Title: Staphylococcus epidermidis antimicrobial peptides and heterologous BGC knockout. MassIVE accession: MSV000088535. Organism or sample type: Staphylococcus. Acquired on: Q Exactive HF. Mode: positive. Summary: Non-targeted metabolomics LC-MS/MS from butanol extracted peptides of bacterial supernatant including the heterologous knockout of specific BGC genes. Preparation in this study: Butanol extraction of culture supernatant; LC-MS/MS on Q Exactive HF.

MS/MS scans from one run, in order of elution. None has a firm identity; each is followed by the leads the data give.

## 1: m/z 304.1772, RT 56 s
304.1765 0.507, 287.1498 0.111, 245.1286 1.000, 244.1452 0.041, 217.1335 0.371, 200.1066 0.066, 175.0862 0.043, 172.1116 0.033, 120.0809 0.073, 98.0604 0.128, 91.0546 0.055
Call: Fragment formulas: 245.1286 C14H17N2O2+, 217.1335 C13H17N2O+. [M+H]+ of C15H21N5O2; probably N=C(N)NCCCC1NC(=O)C(Cc2ccccc2)NC1=O or a near isomer. Likely class: Carboxylic acids and derivatives.
Chance of each structure for C15H21N5O2 [M+H]+: 74% N=C(N)NCCCC1NC(=O)C(Cc2ccccc2)NC1=O; 26% not listed

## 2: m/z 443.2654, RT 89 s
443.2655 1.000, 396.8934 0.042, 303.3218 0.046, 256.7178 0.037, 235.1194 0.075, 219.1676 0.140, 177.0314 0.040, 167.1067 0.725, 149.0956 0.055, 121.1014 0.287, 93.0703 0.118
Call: Assigned ions: 235.1194 C11H15N4O2+, 167.1067 C10H15O2+, 149.0956 C10H13O+, 121.1014 C9H13+, 93.0703 C7H9+. Tentative composition C24H35N4O4+.

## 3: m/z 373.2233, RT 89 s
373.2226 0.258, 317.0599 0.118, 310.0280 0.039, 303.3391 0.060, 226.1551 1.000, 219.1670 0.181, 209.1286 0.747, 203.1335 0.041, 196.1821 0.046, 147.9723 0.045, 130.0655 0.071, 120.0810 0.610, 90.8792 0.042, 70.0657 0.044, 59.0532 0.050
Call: Fragment formulas: 226.1551 C11H20N3O2+, 209.1286 C11H17N2O2+. Likely formula C20H28N4O3 ([M+H]+, ion C20H29N4O3+). Likely class: Carboxylic acids and derivatives.

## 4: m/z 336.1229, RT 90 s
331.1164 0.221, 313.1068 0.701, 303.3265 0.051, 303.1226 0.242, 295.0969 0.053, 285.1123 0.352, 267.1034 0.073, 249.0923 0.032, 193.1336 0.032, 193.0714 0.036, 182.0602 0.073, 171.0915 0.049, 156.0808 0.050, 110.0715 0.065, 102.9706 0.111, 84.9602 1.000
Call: Likely calcium adduct ion: CaC14H22N3O4+.

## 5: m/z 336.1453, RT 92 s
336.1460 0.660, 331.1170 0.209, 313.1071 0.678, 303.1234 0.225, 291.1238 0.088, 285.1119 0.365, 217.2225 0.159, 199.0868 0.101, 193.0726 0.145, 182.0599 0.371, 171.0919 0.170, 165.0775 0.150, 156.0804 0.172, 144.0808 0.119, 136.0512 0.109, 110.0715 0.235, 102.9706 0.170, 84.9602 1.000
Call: By mass alone: 171.0919 C11H11N2+, 144.0808 C10H10N+, 110.0715 C5H8N3+. Formula: undetermined. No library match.

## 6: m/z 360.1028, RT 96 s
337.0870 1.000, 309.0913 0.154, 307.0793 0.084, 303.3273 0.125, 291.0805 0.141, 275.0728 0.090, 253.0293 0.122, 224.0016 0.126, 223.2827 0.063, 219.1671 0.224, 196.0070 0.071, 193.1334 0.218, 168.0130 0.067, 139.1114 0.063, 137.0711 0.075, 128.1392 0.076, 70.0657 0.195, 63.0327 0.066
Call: By mass alone: 137.0711 C7H9N2O+, 70.0657 C4H8N+. Formula: undetermined. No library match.

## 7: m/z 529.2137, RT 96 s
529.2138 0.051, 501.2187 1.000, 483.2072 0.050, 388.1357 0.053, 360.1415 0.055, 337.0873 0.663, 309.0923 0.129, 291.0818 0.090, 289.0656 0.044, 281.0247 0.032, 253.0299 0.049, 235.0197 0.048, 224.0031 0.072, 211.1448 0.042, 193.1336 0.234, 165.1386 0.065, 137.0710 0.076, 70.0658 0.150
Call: By mass alone: 165.1386 C10H17N2+, 137.0710 C7H9N2O+, 70.0658 C4H8N+. Formula: undetermined. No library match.

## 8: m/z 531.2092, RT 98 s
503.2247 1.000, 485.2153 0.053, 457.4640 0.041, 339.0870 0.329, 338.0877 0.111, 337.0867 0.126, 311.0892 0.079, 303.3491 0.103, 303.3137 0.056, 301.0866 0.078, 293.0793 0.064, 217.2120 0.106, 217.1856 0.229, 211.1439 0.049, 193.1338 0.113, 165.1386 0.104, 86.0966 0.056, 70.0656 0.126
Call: By mass alone: 165.1386 C10H17N2+, 86.0966 C5H12N+, 70.0656 C4H8N+. Formula: undetermined. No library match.

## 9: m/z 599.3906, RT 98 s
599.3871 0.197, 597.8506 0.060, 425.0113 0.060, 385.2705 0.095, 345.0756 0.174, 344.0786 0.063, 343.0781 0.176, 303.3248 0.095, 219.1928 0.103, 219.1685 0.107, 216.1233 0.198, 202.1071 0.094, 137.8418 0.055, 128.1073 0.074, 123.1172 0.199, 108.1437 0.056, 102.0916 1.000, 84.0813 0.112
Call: By mass alone: 128.1073 C7H14NO+, 123.1172 C9H15+, 102.0916 C5H12NO+, 84.0813 C5H10N+. Formula: undetermined. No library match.

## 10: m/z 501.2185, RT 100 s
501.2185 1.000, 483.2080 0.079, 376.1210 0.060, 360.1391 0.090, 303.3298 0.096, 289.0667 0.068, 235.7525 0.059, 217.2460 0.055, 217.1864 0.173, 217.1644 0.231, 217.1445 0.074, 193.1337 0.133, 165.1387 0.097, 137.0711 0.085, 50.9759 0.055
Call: Losses from the precursor: H2O to 483.2080. By mass alone: 165.1387 C10H17N2+, 137.0711 C7H9N2O+. Formula: undetermined. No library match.

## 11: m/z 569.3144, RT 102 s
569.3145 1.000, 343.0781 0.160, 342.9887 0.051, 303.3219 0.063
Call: Tentative composition C24H50NaO13+. Another ion of the same compound would help confirm this.

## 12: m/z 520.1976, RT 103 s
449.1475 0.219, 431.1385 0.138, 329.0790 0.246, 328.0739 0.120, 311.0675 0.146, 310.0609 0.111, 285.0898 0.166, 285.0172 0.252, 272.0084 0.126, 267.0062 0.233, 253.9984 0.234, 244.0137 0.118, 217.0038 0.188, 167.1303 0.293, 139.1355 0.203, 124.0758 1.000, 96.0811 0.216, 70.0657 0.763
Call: By mass alone: 124.0758 C7H10NO+, 96.0811 C6H10N+, 70.0657 C4H8N+. Formula: undetermined. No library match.

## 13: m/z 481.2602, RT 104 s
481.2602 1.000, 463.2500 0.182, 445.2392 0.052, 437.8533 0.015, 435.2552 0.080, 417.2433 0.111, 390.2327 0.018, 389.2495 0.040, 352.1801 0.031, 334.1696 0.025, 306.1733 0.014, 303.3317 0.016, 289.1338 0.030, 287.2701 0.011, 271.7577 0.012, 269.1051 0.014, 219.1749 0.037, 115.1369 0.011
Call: Losses from the precursor: H2O to 463.2500, 2 H2O to 445.2392, CH2O2 to 435.2552. Formula: undetermined. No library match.

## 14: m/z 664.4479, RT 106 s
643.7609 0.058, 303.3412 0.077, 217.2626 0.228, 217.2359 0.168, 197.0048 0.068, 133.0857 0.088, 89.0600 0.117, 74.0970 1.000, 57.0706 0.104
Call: By mass alone: 89.0600 C4H9O2+, 74.0970 C4H12N+. Formula: undetermined. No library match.

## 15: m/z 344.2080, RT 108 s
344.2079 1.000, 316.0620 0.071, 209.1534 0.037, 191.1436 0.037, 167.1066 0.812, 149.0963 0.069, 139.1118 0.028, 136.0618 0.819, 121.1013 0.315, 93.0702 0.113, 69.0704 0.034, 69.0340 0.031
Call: Assigned ions: 167.1066 C10H15O2+, 136.0618 C5H6N5+. Tentative composition C18H26N5O2+.

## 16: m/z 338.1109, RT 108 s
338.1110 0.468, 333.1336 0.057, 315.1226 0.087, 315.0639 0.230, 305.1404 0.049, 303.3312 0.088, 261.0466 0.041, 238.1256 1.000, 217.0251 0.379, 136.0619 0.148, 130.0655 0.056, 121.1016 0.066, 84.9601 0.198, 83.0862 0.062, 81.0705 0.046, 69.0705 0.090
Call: By mass alone: 136.0619 C5H6N5+, 130.0655 C9H8N+, 121.1016 C9H13+, 83.0862 C6H11+, 69.0705 C5H9+. Formula: undetermined. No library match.

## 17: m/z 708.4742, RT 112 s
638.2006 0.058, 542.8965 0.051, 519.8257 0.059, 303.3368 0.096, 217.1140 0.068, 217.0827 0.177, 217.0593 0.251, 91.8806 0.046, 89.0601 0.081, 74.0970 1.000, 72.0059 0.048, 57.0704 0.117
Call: By mass alone: 89.0601 C4H9O2+, 74.0970 C4H12N+, 57.0704 C4H9+. Formula: undetermined. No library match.

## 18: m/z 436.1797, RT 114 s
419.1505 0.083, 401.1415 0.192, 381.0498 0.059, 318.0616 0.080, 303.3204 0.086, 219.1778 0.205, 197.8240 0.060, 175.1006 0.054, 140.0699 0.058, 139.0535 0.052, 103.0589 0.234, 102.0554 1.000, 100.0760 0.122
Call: By mass alone: 102.0554 C4H8NO2+, 100.0760 C5H10NO+. Ranked ion formulas (unconfirmed): C22H30NO6S+, score 0.10. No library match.

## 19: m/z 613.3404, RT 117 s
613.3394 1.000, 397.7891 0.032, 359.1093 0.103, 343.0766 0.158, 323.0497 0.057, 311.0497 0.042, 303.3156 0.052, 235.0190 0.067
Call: Composition C26H54NaO14+; not identified further. Another ion of the same compound would help confirm this.

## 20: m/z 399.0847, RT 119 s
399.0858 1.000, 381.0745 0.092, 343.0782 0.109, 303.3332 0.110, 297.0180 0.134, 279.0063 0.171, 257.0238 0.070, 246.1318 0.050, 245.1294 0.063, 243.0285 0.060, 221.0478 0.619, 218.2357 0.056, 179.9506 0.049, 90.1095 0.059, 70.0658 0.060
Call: Losses from the precursor: H2O to 381.0745. Fragments: 381.0745 C16H20Cl2N2NaO3+, 297.0180 C11H12Cl2N2NaO2+, 279.0063 C11H10Cl2N2NaO+, 245.1294 C14H17N2O2+. Tentative composition C16H22Cl2N2NaO4+.

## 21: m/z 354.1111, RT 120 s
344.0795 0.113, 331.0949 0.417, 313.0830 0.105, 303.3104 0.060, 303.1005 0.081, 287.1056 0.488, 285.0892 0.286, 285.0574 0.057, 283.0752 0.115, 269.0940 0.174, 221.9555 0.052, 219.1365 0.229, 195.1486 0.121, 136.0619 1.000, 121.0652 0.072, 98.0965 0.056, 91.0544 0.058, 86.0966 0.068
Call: By mass alone: 136.0619 C5H6N5+, 121.0652 C8H9O+, 98.0965 C6H12N+, 91.0544 C7H7+, 86.0966 C5H12N+. Formula: undetermined. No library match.

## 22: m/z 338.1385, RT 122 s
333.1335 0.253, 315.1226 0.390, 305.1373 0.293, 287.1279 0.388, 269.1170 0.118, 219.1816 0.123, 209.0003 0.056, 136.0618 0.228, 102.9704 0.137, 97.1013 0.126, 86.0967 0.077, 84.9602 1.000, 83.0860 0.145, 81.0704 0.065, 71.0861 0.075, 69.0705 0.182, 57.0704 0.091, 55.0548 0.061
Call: By mass alone: 136.0618 C5H6N5+, 97.1013 C7H13+, 83.0860 C6H11+, 69.0705 C5H9+, 57.0704 C4H9+. Formula: undetermined. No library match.

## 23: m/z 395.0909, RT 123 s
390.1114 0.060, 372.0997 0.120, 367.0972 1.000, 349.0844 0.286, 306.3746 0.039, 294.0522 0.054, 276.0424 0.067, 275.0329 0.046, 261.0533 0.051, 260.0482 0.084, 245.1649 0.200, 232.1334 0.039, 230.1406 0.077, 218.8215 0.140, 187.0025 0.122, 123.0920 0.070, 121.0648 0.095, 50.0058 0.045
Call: Losses from the precursor: CO to 367.0972. By mass alone: 123.0920 C7H11N2+, 121.0648 C8H9O+. Formula: undetermined. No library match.

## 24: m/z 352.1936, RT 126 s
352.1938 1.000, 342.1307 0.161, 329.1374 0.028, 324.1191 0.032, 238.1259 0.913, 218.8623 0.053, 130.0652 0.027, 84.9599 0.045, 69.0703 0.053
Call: Ranked ion formulas (unconfirmed): C19H30NO3S+, score 0.53. Top candidate: [M+H]+ of C19H29NO3S. Assuming C19H30NO3S+: peaks explained: 238.1259 C13H20NOS+, 69.0703 C5H9+. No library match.

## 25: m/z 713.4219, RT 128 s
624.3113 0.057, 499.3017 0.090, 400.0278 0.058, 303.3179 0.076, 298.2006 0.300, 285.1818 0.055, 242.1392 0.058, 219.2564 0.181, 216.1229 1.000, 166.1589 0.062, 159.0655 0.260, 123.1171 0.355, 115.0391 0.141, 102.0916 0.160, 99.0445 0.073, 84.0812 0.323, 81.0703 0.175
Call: Peaks explained: 216.1229 C10H18NO4+, 123.1171 C9H15+. Tentative composition C36H61N2O12+.
